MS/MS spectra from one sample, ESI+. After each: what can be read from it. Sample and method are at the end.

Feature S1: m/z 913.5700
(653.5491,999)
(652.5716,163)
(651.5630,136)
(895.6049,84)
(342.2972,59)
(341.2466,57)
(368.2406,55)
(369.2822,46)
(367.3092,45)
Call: A weak lead: PI 40:6, C49H83O13P, [M+H]+. The selected precursor is its M+2 isotope peak. Elutes at 26.2 min.

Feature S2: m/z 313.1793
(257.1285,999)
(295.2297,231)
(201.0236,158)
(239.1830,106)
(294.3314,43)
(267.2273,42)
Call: The ion is C20H25O3+. A better scan would help confirm this. Some main peaks are unassigned, so the spectrum may be mixed. Elutes at 27.3 min.

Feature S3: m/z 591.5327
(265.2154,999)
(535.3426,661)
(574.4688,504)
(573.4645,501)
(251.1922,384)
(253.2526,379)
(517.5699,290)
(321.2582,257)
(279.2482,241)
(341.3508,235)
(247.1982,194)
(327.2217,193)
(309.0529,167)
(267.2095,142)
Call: Tentative composition C38H71O4+. Elutes at 28.3 min.

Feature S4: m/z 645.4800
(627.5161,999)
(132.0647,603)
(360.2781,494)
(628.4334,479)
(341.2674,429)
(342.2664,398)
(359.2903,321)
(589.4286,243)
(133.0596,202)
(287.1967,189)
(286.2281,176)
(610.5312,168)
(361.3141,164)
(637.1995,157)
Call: Formula: undetermined. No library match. Elutes at 29.6 min.

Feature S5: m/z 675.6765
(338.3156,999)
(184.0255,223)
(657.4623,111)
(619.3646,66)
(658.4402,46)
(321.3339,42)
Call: Tentative composition C44H87N2O2+. A better scan would help confirm this. Elutes at 30.0 min.

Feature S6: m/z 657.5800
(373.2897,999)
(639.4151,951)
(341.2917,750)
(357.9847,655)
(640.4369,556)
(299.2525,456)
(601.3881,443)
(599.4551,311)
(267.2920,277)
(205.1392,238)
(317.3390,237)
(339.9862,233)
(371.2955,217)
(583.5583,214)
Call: The ion is C43H77O4+. A better scan would help confirm this. Some main peaks are unassigned, so the spectrum may be mixed. Elutes at 30.7 min.

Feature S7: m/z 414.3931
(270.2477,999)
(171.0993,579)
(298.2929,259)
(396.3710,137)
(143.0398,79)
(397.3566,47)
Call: The ion is C25H52NO3+. A better scan would help confirm this. Some main peaks are unassigned, so the spectrum may be mixed. Elutes at 31.0 min.

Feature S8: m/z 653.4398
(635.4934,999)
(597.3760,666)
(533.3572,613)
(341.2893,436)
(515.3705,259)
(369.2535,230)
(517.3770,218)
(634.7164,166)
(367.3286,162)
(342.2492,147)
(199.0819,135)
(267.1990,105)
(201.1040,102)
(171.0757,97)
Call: Low-mass fragments fit 171.0757 C7H11N2O3+. Formula: undetermined. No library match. Elutes at 31.0 min.

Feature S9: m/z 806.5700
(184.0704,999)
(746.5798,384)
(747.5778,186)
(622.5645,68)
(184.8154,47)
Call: Tentative composition C46H81NO8P+. Elutes at 38.1 min.

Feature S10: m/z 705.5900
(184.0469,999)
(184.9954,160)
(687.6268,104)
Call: Tentative composition C39H82N2O6P+. Elutes at 38.3 min.

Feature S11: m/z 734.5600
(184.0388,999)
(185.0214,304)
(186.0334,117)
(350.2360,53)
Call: Formula candidates: C49H72N3O2+ (score 0.10, explains 89%). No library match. Elutes at 39.1 min.

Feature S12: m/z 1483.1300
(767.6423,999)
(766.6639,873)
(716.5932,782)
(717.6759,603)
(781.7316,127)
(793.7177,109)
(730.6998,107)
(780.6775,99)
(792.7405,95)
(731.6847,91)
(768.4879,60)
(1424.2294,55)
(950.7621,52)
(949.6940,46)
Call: Tentative composition C81H162NO17P2+. Some main peaks are unassigned, so the spectrum may be mixed. Elutes at 41.1 min.

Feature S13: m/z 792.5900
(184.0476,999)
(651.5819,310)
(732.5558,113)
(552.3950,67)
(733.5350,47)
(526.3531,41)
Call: Tentative composition C46H83NO7P+. A better scan would help confirm this. Some main peaks are unassigned, so the spectrum may be mixed. Elutes at 42.0 min.

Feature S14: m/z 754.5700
(392.2808,999) C23H38NO4+
(613.5782,557)
(363.2772,336) C22H37NO3+•
(736.6040,185)
(393.2846,147)
(364.2508,117)
(394.2911,85)
(391.3299,55)
(362.2634,43)
Call: Tentative composition C43H81NO7P+. A better scan would help confirm this. Elutes at 50.6 min.

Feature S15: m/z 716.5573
(378.2795,999) C26H36NO+
(392.3187,378)
(339.3073,297)
(698.6199,196)
(184.0734,86) C5H15NO4P+
(325.2794,84)
(364.2766,78)
(378.9164,46)
(575.5659,41)
Call: Tentative composition C40H79NO7P+. Elutes at 51.1 min.

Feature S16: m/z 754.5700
(392.2953,999) C27H38NO+
(363.2825,315)
(613.5832,212)
(736.6189,171)
(393.2891,90)
(364.2600,76) C18H39NO4P+
(394.2682,45)
Call: Tentative composition C43H81NO7P+. Class: Glycerophospholipids. Elutes at 51.7 min.

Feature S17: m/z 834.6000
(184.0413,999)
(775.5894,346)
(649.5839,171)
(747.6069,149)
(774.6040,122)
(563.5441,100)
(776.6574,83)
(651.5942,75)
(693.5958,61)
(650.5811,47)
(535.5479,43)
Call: Tentative composition C48H85NO8P+. Some main peaks are unassigned, so the spectrum may be mixed. Elutes at 52.1 min.

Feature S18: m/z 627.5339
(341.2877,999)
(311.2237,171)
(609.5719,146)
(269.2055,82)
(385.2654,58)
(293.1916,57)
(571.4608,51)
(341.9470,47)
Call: The ion is C41H71O4+. A better scan would help confirm this. Some main peaks are unassigned, so the spectrum may be mixed. Elutes at 52.4 min.

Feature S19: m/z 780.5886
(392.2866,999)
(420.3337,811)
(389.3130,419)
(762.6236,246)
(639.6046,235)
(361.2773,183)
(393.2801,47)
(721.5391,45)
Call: C45H83NO7P+; most likely C45H82NO7P as [M+H]+. No structure assigned. Elutes at 53.2 min.

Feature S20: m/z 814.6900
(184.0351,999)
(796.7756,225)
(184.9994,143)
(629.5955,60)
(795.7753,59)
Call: Tentative composition C51H92NO6+. A better scan would help confirm this. Elutes at 53.9 min.

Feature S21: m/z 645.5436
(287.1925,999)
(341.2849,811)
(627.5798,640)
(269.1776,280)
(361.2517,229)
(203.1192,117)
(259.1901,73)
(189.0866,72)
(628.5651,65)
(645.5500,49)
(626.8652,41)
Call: The ion is C41H73O5+. A better scan would help confirm this. Some main peaks are unassigned, so the spectrum may be mixed. Elutes at 53.9 min.

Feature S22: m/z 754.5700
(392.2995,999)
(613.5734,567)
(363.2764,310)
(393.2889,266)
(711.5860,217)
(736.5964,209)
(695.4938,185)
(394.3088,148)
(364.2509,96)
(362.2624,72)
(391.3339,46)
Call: Tentative composition C43H81NO7P+. A better scan would help confirm this. Elutes at 54.0 min.

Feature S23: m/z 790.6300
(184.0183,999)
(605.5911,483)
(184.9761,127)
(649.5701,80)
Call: The ion is C44H89NO8P+. Some main peaks are unassigned, so the spectrum may be mixed. Elutes at 55.0 min.

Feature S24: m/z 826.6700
(184.0325,999)
(685.6784,712)
(627.5737,535) C45H73N+•
(767.5847,90)
(766.6573,64)
(684.6987,46) C47H90NO+
Call: Tentative composition C48H93NO7P+. Elutes at 56.0 min.

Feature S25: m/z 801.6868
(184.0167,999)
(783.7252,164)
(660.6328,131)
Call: Tentative composition C46H94N2O6P+. A better scan would help confirm this. Elutes at 56.2 min.

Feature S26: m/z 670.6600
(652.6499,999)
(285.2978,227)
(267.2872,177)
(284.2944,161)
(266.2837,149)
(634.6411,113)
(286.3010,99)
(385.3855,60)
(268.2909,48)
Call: Tentative composition C42H86NO4+. The selected precursor is its M+2 isotope peak. Elutes at 58.3 min.

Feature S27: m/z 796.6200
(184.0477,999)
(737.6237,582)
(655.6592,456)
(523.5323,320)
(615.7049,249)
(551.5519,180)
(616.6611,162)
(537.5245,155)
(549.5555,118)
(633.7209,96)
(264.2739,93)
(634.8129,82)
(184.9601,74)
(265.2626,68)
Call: Tentative composition C46H87NO7P+. Elutes at 58.6 min.

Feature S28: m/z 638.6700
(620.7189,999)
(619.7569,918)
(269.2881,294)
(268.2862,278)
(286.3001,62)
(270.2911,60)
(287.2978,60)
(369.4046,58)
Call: Likely inorganic or metal-containing ion. Elutes at 62.9 min.

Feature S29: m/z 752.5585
(392.2781,999) C23H38NO4+
(361.2535,293) C26H33O+
(481.4462,237)
(734.5981,210)
(507.4809,160) C36H61N+•
(364.2343,134)
(535.5089,132) C35H67O3+
(611.5331,109)
(479.4012,104)
(509.4767,98)
(453.3959,87)
(495.4385,78) C31H59O4+
(521.4785,74)
(493.3989,72)
Call: A weak lead: PE O-38:5, C43H78NO7P, [M+H]+. Elutes at 63.3 min.

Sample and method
Species: Homo sapiens
Mass spectrometer: LTQ Orbitrap Velos
Preparation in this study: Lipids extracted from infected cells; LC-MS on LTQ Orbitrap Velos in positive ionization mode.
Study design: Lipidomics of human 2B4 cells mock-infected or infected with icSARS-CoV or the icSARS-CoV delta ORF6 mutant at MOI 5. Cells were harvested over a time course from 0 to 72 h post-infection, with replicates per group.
Sample: method: lipidomics, positive ionization, LTQ Orbitrap Velos; time: 24 h post-infection; treatment: icSARS-CoV delta ORF6 mutant infection; dose: MOI 5; strain: 2B4; material: cells
Dataset: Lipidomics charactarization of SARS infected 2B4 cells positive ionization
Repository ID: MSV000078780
